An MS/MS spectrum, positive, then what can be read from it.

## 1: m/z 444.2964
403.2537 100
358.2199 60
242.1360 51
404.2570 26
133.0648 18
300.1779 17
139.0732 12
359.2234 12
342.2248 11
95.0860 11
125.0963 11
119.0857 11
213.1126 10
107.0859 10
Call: Ion formula probably C23H42NO7+. The call may need more than this one scan. Retention 4.2 min.

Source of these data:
Source given for the study: environmental samples
Instrument: Q Exactive
Preparation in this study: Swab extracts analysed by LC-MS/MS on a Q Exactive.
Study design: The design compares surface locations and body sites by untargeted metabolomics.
Area: Driver
Material: car surface swab
Study: MS Human habitat Group 3
